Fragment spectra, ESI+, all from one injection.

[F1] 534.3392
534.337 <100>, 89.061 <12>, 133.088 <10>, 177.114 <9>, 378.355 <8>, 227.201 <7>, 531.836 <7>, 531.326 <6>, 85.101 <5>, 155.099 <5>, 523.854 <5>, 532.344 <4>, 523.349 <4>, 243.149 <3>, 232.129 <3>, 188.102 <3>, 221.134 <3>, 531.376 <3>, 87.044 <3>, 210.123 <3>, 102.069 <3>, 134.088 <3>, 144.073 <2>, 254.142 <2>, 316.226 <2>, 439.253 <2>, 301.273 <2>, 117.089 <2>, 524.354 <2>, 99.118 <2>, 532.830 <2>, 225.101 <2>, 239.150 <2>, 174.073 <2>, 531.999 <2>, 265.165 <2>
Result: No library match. Formula: undetermined. Low-mass fragments fit 87.044 C4H7O2+, 85.101 C6H13+. tR 6.0 min.

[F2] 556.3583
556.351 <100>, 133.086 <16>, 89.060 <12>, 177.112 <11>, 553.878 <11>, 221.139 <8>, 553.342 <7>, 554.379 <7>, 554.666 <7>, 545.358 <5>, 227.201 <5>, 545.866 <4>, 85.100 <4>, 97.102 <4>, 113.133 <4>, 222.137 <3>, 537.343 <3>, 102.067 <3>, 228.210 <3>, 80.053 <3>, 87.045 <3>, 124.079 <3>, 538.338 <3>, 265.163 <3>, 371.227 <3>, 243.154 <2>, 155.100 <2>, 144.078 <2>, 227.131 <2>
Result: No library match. Formula: undetermined. Low-mass fragments fit 133.086 C6H13O3+, 113.133 C8H17+, 89.060 C4H9O2+. tR 6.0 min.

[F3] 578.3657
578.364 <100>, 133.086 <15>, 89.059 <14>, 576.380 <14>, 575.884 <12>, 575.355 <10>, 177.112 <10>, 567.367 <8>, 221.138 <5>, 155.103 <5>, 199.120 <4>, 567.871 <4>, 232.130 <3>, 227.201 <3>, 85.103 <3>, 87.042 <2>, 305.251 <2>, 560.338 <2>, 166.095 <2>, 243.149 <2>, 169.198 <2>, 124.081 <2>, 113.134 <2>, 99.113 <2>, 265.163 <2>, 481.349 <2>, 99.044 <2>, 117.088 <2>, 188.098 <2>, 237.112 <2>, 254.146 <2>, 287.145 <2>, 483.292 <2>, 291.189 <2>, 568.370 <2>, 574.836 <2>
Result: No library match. Formula: undetermined. Low-mass fragments fit 99.044 C5H7O2+, 89.059 C4H9O2+. tR 6.0 min.

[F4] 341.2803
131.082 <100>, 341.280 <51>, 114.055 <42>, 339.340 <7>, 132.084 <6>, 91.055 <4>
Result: Likely formula C19H36N2O3 ([M+H]+, ion C19H37N2O3+). This scan alone may not settle the call. tR 6.0 min.
Assigned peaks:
- 114.055: C5H8NO2+
- 131.082: C5H11N2O2+
- 341.280: precursor
Candidates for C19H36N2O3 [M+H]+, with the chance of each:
- 0.14 CCCCCCCCCCCCCC(=O)NCCN1CCOC1=O (in silico)
- 0.86 something else

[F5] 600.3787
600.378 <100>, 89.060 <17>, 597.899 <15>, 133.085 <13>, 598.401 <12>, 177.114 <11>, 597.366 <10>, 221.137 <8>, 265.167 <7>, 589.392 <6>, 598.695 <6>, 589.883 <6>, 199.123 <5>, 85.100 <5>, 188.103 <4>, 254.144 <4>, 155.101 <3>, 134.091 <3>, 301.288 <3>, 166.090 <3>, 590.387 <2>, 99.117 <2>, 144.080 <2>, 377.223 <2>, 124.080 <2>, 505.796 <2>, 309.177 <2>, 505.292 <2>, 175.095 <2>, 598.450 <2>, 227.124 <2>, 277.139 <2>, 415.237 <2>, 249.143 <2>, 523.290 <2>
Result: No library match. Formula: undetermined. Low-mass fragments fit 144.080 C10H10N+, 99.117 C7H15+, 89.060 C4H9O2+, 85.100 C6H13+. tR 6.0 min.

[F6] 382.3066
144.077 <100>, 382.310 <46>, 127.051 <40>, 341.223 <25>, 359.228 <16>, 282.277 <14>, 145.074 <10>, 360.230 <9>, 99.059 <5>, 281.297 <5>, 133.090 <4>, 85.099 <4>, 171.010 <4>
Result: Best ion formula, uncertain: C21H40N3O3+. This scan alone may not settle the call. tR 6.0 min.

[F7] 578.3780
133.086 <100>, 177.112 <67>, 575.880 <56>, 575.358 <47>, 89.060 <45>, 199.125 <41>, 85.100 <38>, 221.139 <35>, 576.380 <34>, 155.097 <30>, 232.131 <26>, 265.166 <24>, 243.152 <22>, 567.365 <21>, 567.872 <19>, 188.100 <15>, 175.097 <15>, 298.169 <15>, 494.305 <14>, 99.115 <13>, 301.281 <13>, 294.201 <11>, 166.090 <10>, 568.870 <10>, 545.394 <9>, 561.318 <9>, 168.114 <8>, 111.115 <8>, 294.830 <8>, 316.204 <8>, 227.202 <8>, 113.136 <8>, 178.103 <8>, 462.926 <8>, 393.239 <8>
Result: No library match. Formula: undetermined. Low-mass fragments fit 133.086 C6H13O3+, 89.060 C4H9O2+, 85.100 C6H13+. tR 6.0 min.

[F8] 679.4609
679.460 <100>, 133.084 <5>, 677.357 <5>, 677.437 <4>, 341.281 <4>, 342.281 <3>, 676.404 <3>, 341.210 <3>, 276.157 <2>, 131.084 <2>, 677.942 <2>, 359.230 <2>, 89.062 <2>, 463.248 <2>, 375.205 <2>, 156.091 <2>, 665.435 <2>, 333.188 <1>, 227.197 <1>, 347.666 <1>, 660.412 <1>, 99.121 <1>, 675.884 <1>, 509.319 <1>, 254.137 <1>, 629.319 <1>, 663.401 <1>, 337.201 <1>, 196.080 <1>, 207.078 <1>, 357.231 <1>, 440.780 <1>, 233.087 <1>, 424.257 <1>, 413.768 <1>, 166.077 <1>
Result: Best ion formula, uncertain: C33H68NaO12+. This ion alone may not settle the call. tR 6.0 min.
